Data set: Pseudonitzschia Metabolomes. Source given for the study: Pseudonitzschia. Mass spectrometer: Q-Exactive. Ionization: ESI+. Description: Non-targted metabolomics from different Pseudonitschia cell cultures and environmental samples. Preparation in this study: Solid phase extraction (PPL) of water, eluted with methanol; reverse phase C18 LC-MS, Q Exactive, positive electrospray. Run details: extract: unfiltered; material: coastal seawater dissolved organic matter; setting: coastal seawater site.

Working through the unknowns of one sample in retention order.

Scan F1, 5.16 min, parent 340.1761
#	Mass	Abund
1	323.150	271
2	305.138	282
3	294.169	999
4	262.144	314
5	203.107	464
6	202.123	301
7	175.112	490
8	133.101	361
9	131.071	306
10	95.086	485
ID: By mass alone: 133.101 C10H13+, 131.071 C6H11O3+, 95.086 C7H11+. Formula: undetermined. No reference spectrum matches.

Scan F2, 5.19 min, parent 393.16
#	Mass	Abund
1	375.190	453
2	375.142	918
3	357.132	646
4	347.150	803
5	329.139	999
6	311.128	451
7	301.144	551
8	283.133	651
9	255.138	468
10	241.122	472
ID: Probably not a sample metabolite as such: calcium adduct ion, CaC16H32NO5Cl+. Estimated probability 0.65.

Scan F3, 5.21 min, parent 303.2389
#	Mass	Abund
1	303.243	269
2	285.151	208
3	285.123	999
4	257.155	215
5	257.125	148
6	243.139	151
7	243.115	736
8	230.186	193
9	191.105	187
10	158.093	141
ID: Formula: undetermined. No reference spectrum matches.

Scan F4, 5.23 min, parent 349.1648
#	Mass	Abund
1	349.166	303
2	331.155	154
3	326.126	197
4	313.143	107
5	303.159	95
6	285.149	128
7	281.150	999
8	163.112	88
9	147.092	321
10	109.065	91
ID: By mass alone: 163.112 C11H15O+, 147.092 C9H11N2+, 109.065 C7H9O+. Formula: undetermined. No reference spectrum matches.

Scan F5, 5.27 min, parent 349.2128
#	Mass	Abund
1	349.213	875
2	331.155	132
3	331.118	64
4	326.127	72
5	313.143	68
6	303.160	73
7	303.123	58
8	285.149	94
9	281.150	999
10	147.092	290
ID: By mass alone: 147.092 C9H11N2+. Formula: undetermined. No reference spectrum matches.

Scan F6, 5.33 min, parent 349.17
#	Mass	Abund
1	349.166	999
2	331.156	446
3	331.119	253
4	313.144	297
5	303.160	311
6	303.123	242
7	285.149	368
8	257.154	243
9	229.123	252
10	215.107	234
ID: Probably not a sample metabolite as such: calcium adduct ion, CaC15H32NO3Cl+. Estimated probability 0.56.

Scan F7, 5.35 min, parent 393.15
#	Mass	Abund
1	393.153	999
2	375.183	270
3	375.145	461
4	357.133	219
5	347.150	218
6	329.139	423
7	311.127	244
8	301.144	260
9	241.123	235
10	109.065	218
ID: Probably not a sample metabolite as such: calcium adduct ion, CaC15H31NO6S+. Estimated probability 0.64.

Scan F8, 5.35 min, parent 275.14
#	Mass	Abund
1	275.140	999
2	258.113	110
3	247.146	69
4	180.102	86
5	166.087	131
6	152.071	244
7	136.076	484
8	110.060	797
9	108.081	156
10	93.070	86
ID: By mass alone: 152.071 C8H10NO2+, 136.076 C8H10NO+, 110.060 C6H8NO+, 108.081 C7H10N+, 93.070 C7H9+. Formula: undetermined. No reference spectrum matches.

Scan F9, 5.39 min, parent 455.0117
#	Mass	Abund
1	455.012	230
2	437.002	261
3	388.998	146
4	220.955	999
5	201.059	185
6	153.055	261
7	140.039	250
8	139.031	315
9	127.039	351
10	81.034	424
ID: By mass alone: 153.055 C8H9O3+, 127.039 C6H7O3+, 81.034 C5H5O+. Formula: undetermined. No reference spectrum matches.

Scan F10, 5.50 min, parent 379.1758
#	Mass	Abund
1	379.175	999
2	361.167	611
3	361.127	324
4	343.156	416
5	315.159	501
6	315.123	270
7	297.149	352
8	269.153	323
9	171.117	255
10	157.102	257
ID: By mass alone: 171.117 C13H15+, 157.102 C12H13+. Formula: undetermined. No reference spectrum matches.

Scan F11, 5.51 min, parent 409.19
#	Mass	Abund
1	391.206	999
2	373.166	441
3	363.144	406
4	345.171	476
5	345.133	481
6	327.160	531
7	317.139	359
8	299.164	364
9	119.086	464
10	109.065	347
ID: By mass alone: 119.086 C9H11+, 109.065 C7H9O+. Formula: undetermined. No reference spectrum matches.

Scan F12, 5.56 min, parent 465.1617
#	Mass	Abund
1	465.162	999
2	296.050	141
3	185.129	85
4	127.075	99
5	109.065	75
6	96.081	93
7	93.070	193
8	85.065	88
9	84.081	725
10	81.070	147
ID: By mass alone: 127.075 C7H11O2+, 96.081 C6H10N+, 93.070 C7H9+, 84.081 C5H10N+, 81.070 C6H9+. Formula: undetermined. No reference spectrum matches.

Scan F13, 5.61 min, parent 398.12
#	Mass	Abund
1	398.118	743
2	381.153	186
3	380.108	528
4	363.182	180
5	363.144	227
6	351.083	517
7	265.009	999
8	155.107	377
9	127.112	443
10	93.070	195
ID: By mass alone: 155.107 C9H15O2+, 127.112 C8H15O+, 93.070 C7H9+. Formula: undetermined. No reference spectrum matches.

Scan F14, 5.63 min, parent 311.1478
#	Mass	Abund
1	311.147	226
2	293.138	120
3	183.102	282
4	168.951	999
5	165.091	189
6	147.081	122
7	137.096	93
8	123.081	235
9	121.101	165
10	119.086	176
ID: By mass alone: 137.096 C9H13O+, 123.081 C8H11O+, 121.101 C9H13+, 119.086 C9H11+. Formula: undetermined. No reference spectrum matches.

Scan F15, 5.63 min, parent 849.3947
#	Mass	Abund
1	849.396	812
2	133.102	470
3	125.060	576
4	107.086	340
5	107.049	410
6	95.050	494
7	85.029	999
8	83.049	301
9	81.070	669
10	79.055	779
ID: By mass alone: 125.060 C7H9O2+, 95.050 C6H7O+, 85.029 C4H5O2+, 81.070 C6H9+, 79.055 C6H7+. Formula: undetermined. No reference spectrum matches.

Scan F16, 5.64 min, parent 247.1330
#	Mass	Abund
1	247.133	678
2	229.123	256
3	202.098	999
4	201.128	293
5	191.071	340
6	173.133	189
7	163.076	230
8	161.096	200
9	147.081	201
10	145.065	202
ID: By mass alone: 173.133 C13H17+. Formula: undetermined. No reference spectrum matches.

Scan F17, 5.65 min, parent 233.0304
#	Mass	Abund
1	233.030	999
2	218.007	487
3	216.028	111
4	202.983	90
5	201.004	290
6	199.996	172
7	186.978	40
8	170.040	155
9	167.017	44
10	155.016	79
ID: Formula: undetermined. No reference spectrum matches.

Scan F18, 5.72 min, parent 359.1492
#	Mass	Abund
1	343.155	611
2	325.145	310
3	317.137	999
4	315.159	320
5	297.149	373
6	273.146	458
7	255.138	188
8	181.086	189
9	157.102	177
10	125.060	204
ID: By mass alone: 157.102 C12H13+, 125.060 C7H9O2+. Formula: undetermined. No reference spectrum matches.

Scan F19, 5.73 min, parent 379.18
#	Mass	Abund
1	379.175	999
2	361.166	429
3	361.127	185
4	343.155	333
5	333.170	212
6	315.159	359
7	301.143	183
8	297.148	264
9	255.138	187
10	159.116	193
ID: Probably not a sample metabolite as such: calcium adduct ion, CaC16H34NO4Cl+. Estimated probability 0.55.

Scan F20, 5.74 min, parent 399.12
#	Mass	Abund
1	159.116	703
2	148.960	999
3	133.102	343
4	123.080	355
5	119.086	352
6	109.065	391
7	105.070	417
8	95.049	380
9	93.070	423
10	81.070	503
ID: By mass alone: 109.065 C7H9O+, 105.070 C8H9+, 95.049 C6H7O+, 93.070 C7H9+, 81.070 C6H9+. Formula: undetermined. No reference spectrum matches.

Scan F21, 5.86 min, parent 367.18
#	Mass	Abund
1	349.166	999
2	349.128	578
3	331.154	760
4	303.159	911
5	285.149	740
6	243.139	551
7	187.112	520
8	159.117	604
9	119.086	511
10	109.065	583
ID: Probably not a sample metabolite as such: calcium adduct ion, CaC18H31O5+. Estimated probability 0.54.

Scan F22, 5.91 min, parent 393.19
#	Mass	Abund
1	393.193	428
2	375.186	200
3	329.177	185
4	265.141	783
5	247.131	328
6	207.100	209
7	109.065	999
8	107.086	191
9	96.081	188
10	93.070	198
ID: By mass alone: 109.065 C7H9O+, 107.086 C8H11+, 96.081 C6H10N+, 93.070 C7H9+. Formula: undetermined. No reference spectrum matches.

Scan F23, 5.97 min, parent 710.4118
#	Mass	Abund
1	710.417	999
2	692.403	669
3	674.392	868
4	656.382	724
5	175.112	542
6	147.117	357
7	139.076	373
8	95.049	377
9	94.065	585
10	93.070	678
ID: By mass alone: 147.117 C11H15+, 95.049 C6H7O+, 94.065 C6H8N+, 93.070 C7H9+. Formula: undetermined. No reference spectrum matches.

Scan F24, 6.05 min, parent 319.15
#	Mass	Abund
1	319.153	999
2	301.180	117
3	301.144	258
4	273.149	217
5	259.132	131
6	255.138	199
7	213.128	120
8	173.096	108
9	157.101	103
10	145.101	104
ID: By mass alone: 157.101 C12H13+, 145.101 C11H13+. Formula: undetermined. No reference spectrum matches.

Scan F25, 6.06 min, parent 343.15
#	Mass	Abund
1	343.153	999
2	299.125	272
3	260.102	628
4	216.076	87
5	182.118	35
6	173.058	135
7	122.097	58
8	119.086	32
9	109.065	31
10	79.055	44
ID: By mass alone: 122.097 C8H12N+, 119.086 C9H11+, 79.055 C6H7+. Formula: undetermined. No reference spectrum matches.

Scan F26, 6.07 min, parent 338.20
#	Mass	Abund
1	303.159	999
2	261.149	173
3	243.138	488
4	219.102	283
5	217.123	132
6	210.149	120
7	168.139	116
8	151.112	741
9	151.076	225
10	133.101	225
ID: By mass alone: 168.139 C10H18NO+, 151.112 C10H15O+, 133.101 C10H13+. Formula: undetermined. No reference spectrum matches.

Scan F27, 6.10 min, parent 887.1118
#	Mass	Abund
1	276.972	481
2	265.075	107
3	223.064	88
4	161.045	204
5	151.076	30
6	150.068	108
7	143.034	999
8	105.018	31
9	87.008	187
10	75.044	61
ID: By mass alone: 87.008 C3H3O3+, 75.044 C3H7O2+. Formula: undetermined. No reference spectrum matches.

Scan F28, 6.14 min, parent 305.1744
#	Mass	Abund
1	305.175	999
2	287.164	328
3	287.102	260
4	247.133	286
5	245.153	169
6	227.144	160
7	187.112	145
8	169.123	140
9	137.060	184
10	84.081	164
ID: By mass alone: 169.123 C10H17O2+, 84.081 C5H10N+. Formula: undetermined. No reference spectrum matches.

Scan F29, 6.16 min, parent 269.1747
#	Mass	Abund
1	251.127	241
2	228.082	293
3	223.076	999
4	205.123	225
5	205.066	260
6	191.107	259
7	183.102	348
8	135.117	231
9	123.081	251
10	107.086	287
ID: By mass alone: 135.117 C10H15+, 123.081 C8H11O+, 107.086 C8H11+. Formula: undetermined. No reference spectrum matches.

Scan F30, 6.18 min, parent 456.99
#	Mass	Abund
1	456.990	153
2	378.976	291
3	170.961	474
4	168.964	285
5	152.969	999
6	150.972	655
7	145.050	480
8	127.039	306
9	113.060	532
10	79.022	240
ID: By mass alone: 127.039 C6H7O3+, 113.060 C6H9O2+. Formula: undetermined. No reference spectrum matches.

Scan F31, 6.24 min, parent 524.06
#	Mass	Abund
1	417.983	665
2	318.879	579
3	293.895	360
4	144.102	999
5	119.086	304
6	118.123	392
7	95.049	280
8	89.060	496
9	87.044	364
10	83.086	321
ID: By mass alone: 144.102 C7H14NO2+, 118.123 C6H16NO+, 89.060 C4H9O2+, 87.044 C4H7O2+, 83.086 C6H11+. Formula: undetermined. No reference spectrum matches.

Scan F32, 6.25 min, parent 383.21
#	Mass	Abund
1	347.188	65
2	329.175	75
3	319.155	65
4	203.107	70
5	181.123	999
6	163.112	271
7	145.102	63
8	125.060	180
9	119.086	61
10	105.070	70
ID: By mass alone: 163.112 C11H15O+, 145.102 C11H13+, 125.060 C7H9O2+, 119.086 C9H11+, 105.070 C8H9+. Formula: undetermined. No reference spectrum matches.

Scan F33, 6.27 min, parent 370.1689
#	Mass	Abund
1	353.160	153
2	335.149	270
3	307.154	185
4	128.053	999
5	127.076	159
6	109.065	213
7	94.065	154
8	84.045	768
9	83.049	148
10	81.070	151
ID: By mass alone: 127.076 C7H11O2+, 109.065 C7H9O+, 94.065 C6H8N+, 84.045 C4H6NO+, 81.070 C6H9+. Formula: undetermined. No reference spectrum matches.

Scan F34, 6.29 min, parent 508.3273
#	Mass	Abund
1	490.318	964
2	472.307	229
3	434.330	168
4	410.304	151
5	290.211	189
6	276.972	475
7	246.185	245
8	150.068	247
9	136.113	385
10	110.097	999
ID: By mass alone: 136.113 C9H14N+, 110.097 C7H12N+. Formula: undetermined. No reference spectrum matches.
